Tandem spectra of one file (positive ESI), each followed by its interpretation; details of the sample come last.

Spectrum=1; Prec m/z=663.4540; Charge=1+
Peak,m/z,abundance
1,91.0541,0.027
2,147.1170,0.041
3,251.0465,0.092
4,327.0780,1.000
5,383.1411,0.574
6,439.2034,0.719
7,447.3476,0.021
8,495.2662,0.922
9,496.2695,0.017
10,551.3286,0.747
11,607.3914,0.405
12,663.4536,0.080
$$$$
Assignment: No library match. Ranked ion formulas (unconfirmed): C42H64O4P+ 0.53. If right, neutral C42H63O4P, [M+H]+. Losses from the precursor: C4H8 to 607.3914. It comes off at 14.4 min.

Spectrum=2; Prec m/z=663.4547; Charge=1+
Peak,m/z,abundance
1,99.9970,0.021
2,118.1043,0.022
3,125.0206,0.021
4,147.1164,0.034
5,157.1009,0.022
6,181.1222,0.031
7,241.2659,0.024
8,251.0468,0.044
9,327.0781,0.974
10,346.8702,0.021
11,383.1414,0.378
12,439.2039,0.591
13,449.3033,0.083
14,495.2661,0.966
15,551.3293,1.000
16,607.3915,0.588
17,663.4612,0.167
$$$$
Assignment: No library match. Ranked ion formulas (unconfirmed): C42H64O4P+ 0.39. Losses from the precursor: C4H8 to 607.3915. It comes off at 14.7 min.

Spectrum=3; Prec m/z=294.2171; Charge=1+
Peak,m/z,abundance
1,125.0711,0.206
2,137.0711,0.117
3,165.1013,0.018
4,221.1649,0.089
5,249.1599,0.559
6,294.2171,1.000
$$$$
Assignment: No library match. Ranked ion formulas (unconfirmed): C16H28N3O2+ 0.65. Losses from the precursor: C2H7N to 249.1599. By mass alone: 137.0711 C7H9N2O+, 125.0711 C6H9N2O+. It comes off at 14.7 min.

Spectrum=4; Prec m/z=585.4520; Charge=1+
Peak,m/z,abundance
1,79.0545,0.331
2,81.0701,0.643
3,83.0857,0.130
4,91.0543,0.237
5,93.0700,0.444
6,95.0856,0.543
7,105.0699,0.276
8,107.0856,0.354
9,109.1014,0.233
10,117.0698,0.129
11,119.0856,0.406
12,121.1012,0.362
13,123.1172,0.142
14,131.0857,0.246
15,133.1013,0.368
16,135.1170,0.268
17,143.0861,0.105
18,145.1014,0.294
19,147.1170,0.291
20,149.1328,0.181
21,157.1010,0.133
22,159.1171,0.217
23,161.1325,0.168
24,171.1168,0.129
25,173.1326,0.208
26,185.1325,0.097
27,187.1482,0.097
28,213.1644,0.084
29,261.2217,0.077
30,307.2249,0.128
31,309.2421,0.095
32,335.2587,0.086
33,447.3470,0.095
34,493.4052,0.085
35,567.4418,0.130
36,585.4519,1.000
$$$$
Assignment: Best ion formula, uncertain: C37H61O5+. It comes off at 15.1 min.

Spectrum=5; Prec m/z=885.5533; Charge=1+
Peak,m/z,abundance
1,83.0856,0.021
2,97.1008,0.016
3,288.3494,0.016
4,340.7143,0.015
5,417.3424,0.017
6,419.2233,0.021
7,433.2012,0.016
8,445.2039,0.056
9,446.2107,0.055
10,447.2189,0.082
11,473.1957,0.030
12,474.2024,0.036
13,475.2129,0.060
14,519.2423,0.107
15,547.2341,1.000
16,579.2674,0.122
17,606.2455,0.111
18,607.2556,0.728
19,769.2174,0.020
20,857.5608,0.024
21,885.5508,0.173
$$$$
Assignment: Tentatively Pheophytin-b, C=Cc1c(C)c2cc3nc(c4c5[nH]c(cc6nc(cc1[nH]2)C(C=O)=C6CC)c(C)c5C(=O)C4C(=O)OC)C(CCC(=O)OCC=C(C)CCCC(C)CCCC(C)CCCC(C)C)C3C or a related isomer (C55H72N4O6, [M+H]+). Class: Tetrapyrroles and derivatives. Estimated probability 0.65. It comes off at 14.6 min.
Ranked candidates for C55H72N4O6 [M+H]+: Pheophytin-b, C=Cc1c(C)c2cc3nc(c4c5[nH]c(cc6nc(cc1[nH]2)C(C=O)=C6CC)c(C)c5C(=O)C4C(=O)OC)C(CCC(=O)OCC=C(C)CCCC(C)CCCC(C)CCCC(C)C)C3C, p=65%; none of these, p=35%

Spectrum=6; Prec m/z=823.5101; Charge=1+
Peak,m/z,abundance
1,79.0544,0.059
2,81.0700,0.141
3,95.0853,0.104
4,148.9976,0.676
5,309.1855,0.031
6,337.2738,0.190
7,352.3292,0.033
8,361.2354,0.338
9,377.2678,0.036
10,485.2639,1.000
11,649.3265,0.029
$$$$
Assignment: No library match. Formula: undetermined. By mass alone: 95.0853 C7H11+, 81.0700 C6H9+, 79.0544 C6H7+. It comes off at 14.8 min.

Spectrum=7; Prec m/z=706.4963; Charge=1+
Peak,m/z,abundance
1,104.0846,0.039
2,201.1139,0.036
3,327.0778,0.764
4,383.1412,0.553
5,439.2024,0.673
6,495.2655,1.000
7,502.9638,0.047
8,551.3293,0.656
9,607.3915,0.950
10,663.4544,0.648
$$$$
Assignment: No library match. Ranked ion formulas (unconfirmed): C44H69NO4P+ 0.12. It comes off at 14.6 min.

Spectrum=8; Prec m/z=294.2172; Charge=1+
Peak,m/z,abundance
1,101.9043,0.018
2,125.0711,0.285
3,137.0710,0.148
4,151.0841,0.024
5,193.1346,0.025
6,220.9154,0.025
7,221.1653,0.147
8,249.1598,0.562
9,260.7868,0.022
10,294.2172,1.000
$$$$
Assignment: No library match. Ranked ion formulas (unconfirmed): C16H28N3O2+ 0.78. If C16H28N3O2+: fragments: 249.1598 C14H21N2O2+, 125.0711 C6H9N2O+. Losses from the precursor: C2H7N to 249.1598. It comes off at 15.0 min.

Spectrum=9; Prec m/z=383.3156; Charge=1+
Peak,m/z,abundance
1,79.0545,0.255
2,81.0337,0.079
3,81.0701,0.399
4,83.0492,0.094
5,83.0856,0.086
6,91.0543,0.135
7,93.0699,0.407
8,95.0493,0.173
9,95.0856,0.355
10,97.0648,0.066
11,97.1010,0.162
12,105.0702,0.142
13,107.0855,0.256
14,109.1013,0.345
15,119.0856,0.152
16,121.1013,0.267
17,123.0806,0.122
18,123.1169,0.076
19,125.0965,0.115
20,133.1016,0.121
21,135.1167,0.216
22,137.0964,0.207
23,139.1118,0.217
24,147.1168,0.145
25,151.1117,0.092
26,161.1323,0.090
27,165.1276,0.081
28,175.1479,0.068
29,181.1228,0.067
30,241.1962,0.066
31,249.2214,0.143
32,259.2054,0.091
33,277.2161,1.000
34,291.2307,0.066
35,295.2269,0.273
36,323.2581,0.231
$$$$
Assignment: Best ion formula, uncertain: C23H43O4+. Estimated probability 0.53. It comes off at 14.3 min.

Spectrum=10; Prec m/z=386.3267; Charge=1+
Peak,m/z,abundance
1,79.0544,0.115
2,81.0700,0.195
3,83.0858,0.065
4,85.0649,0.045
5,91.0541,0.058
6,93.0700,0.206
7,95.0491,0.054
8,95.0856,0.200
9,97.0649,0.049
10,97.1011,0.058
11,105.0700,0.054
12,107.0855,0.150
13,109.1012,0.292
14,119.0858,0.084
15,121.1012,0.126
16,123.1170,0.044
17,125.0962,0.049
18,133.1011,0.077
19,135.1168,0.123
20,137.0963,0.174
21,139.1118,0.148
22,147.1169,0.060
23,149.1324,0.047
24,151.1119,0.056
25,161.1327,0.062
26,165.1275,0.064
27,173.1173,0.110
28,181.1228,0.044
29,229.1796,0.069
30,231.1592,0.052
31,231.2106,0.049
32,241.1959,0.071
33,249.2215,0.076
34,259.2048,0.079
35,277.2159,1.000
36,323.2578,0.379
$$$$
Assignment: Best ion formula, uncertain: C22H44NO4+. This ion alone may not settle the call. Estimated probability 0.63. It comes off at 14.2 min.

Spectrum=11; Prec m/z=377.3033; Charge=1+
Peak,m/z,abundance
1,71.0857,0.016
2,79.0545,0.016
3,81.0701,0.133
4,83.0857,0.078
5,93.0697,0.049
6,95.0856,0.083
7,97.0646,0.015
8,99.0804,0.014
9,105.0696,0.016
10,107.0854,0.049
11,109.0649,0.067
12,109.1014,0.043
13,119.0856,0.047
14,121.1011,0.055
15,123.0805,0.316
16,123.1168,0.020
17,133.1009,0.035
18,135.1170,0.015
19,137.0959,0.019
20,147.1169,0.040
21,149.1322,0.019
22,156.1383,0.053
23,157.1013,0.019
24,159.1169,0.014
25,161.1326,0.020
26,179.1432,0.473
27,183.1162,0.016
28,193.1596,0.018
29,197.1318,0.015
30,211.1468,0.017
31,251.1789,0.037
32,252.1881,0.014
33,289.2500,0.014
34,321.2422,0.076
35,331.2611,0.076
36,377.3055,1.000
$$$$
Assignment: Best ion formula, uncertain: C24H41O3+. Estimated probability 0.76. It comes off at 14.4 min.

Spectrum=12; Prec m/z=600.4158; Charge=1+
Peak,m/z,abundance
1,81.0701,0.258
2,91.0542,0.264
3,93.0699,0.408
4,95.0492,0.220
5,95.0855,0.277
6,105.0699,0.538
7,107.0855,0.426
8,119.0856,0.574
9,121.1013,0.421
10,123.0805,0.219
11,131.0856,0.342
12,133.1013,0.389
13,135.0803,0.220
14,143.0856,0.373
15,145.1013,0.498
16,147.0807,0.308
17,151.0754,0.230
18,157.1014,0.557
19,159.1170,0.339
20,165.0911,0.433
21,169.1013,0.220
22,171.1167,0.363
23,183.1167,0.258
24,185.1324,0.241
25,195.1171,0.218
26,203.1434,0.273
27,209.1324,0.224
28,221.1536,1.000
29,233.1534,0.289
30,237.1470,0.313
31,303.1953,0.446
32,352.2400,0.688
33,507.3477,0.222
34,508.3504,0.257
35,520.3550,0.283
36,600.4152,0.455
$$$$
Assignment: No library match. Formula: undetermined. By mass alone: 157.1014 C12H13+, 145.1013 C11H13+, 119.0856 C9H11+, 107.0855 C8H11+, 105.0699 C8H9+. It comes off at 14.2 min.

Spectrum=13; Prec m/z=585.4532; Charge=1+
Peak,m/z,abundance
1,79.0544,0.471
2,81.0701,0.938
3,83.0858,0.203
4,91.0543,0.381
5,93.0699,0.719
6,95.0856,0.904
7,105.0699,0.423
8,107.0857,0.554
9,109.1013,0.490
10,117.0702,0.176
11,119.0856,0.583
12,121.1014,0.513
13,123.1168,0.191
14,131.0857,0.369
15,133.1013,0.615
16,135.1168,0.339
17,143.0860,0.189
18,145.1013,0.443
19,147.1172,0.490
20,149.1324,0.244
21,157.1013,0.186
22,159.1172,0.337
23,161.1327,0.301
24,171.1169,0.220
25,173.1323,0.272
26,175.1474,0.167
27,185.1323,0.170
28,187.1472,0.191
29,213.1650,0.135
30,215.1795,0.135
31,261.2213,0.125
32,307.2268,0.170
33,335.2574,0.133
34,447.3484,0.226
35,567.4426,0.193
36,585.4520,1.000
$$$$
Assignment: Best ion formula, uncertain: C37H61O5+. It comes off at 15.1 min.

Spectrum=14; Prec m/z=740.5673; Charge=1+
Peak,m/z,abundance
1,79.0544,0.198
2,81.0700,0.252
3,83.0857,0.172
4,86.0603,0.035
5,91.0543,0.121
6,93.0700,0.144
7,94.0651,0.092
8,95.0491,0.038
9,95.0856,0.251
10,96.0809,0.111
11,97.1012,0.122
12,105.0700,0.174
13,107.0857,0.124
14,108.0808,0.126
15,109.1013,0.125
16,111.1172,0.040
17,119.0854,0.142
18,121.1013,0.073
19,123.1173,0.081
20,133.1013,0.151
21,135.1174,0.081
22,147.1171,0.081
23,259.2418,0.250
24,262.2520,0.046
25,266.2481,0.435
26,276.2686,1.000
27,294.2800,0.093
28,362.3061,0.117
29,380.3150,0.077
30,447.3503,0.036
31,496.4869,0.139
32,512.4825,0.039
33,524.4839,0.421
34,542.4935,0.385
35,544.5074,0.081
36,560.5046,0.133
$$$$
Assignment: Fragment formulas: 276.2686 C19H34N+, 266.2481 C17H32NO+. A weak lead: HexCer 36:3;O3, C42H77NO9, [M+H]+. Estimated probability 0.92. It comes off at 14.2 min.

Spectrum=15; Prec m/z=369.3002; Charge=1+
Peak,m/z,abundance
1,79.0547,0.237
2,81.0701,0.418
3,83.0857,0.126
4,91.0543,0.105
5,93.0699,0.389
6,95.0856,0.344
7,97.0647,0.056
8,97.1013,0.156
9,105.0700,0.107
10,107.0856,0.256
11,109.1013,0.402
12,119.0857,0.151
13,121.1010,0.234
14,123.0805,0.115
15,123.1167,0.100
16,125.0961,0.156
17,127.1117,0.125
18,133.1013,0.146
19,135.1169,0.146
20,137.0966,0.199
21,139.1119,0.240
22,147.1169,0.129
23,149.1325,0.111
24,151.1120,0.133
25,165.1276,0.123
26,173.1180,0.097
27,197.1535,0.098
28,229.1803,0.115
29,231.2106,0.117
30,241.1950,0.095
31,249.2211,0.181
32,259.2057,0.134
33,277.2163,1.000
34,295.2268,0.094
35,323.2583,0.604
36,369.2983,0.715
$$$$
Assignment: Best ion formula, uncertain: C22H41O4+. A better scan would help confirm this. Estimated probability 0.73. It comes off at 14.3 min.
Ranked candidates for C22H40O4 [M+H]+: diethyl (Z)-octadec-9-enedioate, CCOC(=O)CCCCCCCC=CCCCCCCCC(=O)OCC, p=22%; none of these, p=78%

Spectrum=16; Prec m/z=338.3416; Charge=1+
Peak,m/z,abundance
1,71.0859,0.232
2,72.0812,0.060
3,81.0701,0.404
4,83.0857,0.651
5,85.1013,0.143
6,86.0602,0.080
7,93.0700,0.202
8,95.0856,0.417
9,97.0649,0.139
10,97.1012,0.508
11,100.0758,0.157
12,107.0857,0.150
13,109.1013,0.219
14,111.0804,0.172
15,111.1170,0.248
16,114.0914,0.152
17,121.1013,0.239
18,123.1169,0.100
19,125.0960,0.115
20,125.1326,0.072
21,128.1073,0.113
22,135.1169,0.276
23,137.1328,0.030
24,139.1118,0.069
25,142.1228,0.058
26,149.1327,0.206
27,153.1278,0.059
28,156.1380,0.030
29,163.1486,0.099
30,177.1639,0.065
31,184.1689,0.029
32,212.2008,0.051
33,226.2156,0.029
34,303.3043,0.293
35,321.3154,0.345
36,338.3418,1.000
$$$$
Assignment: Main product ions: 97.1012 C7H13+, 83.0857 C6H11+. Ion C22H44NO+, likely [M+H]+ of C22H43NO; structure open. Class: Fatty Acyls. Estimated probability 0.98. It comes off at 14.4 min.

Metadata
Organism or sample type: Solanum lycopersicum
Instrument: Q Exactive
Material: Seedling
Extract: methanol-water (1:1)
Time: 1 days post planting
Method: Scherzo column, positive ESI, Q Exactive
Title: Tomato Endophyte Positive Mode
